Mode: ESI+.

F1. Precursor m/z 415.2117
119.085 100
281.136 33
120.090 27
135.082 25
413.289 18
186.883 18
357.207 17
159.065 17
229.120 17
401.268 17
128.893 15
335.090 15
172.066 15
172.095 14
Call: Tentative composition C24H31O6+. Much of the strong signal is not assigned to this ion. Elutes at 5.4 min.

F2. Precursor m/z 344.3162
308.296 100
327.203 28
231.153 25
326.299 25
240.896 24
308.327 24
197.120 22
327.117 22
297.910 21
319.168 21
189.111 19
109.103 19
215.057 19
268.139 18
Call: Tentative composition C20H42NO3+. Much of the strong signal is not assigned to this ion. Elutes at 5.4 min.

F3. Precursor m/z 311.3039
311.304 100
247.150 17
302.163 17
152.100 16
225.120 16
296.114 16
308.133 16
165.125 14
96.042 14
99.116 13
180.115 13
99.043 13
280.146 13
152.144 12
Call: Tentative composition C19H39N2O+. This scan alone may not settle the call. Much of the strong signal is not assigned to this ion. Elutes at 6.1 min.

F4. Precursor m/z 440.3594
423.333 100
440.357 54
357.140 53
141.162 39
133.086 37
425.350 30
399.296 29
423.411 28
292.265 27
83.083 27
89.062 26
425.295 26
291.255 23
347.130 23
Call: Tentative composition C22H50NO7+. This scan alone may not settle the call. Much of the strong signal is not assigned to this ion. Elutes at 6.1 min.

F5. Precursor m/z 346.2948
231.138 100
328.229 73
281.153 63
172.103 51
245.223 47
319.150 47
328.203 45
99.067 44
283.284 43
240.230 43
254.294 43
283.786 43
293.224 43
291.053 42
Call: Unknown. Elutes at 6.2 min.

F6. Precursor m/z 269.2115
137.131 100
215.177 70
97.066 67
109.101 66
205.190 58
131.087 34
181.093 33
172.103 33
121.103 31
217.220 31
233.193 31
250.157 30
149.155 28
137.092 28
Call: Tentative composition C16H29O3+. Much of the strong signal is not assigned to this ion. Elutes at 6.2 min.

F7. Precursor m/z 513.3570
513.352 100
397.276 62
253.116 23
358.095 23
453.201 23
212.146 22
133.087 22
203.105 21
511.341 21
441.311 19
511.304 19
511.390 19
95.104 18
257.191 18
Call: Tentative composition C30H50NaO5+. Much of the strong signal is not assigned to this ion. Elutes at 6.7 min.

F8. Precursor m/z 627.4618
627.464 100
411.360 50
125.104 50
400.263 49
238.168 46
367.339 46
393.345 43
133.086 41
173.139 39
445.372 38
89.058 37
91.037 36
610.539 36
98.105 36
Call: Tentative composition C34H63N2O8+. This spectrum alone may not be enough to confirm it. Elutes at 6.8 min.

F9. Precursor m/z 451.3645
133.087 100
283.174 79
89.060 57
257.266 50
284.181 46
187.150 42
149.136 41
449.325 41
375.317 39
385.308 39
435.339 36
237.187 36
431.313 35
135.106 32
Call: Small ions: 89.060 C4H9O2+. Often a marker: 89.060 (polyethylene glycol unit); isomers are possible. Elutes at 6.9 min.

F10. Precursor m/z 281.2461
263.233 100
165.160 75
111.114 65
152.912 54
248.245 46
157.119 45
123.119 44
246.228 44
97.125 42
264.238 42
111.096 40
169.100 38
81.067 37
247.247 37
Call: Ion formula C18H33O2+; adduct and structure open. This scan alone may not settle the call. Much of the strong signal is not assigned to this ion. Elutes at 7.0 min.

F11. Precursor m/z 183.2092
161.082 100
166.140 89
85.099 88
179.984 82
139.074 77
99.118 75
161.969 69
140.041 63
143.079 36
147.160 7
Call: Unassigned. Elutes at 7.0 min.

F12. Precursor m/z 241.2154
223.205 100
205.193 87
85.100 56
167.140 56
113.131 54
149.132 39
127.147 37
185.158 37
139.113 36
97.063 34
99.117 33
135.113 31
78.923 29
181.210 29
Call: Tentative composition C15H29O2+. Much of the strong signal is not assigned to this ion. Elutes at 7.1 min.

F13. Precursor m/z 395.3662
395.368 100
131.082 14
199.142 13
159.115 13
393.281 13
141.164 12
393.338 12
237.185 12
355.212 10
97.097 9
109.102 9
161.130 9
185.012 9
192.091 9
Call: Tentative composition C29H47+. This scan alone may not settle the call. Elutes at 7.3 min.

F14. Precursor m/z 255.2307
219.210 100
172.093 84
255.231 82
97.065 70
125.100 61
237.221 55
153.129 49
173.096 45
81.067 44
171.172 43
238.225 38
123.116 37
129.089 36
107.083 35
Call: Tentative composition C16H31O2+. Much of the strong signal is not assigned to this ion. Elutes at 7.3 min.

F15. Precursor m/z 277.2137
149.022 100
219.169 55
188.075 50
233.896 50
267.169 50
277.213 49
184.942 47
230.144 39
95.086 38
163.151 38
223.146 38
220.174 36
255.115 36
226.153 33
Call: Ion formula C16H30NaO2+; adduct and structure open. Another ion of the same compound would help confirm this. Much of the strong signal is not assigned to this ion. Elutes at 7.4 min.

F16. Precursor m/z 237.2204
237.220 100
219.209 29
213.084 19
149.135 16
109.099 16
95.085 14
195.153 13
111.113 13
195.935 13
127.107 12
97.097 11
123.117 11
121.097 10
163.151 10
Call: Precursor loses H2O to 219.209. Small ions: 123.117 C9H15+. Elutes at 7.4 min.

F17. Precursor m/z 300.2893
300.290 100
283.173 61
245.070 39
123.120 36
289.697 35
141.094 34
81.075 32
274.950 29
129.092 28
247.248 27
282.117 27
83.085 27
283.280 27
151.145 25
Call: Tentative composition C18H38NO2+. Much of the strong signal is not assigned to this ion. Elutes at 7.4 min.

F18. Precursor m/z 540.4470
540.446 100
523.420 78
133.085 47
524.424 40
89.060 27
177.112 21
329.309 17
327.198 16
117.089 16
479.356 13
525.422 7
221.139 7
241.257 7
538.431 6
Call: Precursor loses NH3 to 523.420. Small ions: 89.060 C4H9O2+. Often a marker: 89.060 (polyethylene glycol unit); isomers are possible. Elutes at 7.5 min.

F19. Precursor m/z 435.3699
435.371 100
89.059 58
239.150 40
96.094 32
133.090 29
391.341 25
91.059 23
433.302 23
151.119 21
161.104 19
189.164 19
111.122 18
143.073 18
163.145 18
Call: Tentative composition C24H51O6+. This spectrum alone may not be enough to confirm it. Much of the strong signal is not assigned to this ion. Elutes at 7.6 min.

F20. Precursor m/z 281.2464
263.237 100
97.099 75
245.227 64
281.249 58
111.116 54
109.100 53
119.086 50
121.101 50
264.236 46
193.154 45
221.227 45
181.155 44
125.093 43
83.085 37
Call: Tentative composition C18H33O2+. Elutes at 7.7 min.

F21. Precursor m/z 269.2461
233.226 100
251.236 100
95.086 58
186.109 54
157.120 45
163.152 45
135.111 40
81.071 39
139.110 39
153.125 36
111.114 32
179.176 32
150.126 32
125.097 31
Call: Precursor loses H2O to 251.236, 2 H2O to 233.226. Tentative formulas, best first: C17H33O2+ 0.66. Assuming C17H33O2+: peaks explained: 251.236 C17H31O+, 233.226 C17H29+, 125.097 C8H13O+, 95.086 C7H11+, 81.071 C6H9+. Elutes at 7.7 min.

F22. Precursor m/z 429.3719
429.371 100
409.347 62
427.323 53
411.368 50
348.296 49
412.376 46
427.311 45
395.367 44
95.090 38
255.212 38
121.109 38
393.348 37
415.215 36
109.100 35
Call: Tentative composition C29H49O2+. This spectrum alone may not be enough to confirm it. Much of the strong signal is not assigned to this ion. Elutes at 7.8 min.

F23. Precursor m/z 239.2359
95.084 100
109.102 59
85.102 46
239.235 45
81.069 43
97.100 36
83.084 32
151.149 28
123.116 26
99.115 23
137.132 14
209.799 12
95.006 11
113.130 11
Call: Likely formula C16H32O2 ([M+H-H2O]+, ion C16H31O+). This scan alone may not settle the call. Elutes at 7.8 min.
Ranked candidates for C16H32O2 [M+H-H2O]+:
Palmitic acid, CCCCCCCCCCCCCCCC(=O)O: 0.30
1-hydroxyhexadecan-4-one, CCCCCCCCCCCCC(=O)CCCO: 0.04
none of these: 0.66
Fragment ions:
m/z 81.069 C6H9+
m/z 85.102 C6H13+
m/z 97.100 C7H13+
m/z 109.102 C8H13+
m/z 123.116 C9H15+
m/z 137.132 C10H17+
m/z 151.149 C11H19+ (loss of C5H12O)
m/z 239.235 precursor

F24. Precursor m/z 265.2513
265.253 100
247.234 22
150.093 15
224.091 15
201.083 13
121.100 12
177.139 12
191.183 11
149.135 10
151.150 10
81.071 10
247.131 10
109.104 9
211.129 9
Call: Tentative composition C18H33O+. This scan alone may not settle the call. Elutes at 8.0 min.

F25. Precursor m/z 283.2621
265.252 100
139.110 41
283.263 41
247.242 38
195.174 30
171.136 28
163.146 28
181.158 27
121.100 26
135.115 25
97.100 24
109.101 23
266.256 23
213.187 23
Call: Ion formula C18H35O2+; adduct and structure open. This scan alone may not settle the call. Elutes at 8.0 min.

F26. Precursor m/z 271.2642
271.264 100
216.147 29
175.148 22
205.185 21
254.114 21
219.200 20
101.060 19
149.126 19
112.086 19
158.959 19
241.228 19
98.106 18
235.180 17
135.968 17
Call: Tentative composition C17H35O2+. Much of the strong signal is not assigned to this ion. Elutes at 8.0 min.

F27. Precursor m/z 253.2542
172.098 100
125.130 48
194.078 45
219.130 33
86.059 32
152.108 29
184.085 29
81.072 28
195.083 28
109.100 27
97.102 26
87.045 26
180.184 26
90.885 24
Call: Small ions: 97.102 C7H13+. Elutes at 8.0 min.

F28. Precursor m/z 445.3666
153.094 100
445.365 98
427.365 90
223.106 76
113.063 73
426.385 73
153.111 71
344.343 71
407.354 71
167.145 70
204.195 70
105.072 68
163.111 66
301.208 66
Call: Tentative composition C29H49O3+. This spectrum alone may not be enough to confirm it. Much of the strong signal is not assigned to this ion. Elutes at 8.1 min.

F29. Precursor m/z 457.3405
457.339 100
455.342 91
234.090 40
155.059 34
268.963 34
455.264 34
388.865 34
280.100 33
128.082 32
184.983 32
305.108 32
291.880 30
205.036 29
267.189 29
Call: Tentative composition C24H51NaO4P+. This scan alone may not settle the call. Much of the strong signal is not assigned to this ion. Elutes at 9.2 min.

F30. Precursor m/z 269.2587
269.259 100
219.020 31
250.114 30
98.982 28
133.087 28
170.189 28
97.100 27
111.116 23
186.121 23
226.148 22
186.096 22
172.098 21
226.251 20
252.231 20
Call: Precursor loses NH3 to 252.231. Small ions: 111.116 C8H15+, 97.100 C7H13+. Elutes at 9.4 min.

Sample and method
Source: Homo sapiens
Instrument: maXis
Study design: Skin swabs from Hadza people and from chimpanzees, plus environmental items such as repellents, were profiled by untargeted LC-MS/MS. The design compares skin of different body sites and species against control blanks.
Preparation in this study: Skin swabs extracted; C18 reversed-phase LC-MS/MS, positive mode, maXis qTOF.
This injection: material: skin swab; method: C18 reversed-phase, positive mode, maXis
Dataset: Skin of the Hadza - C18-LC-MS/MS Positive Polarity
Keywords: food, honey, plants, environment
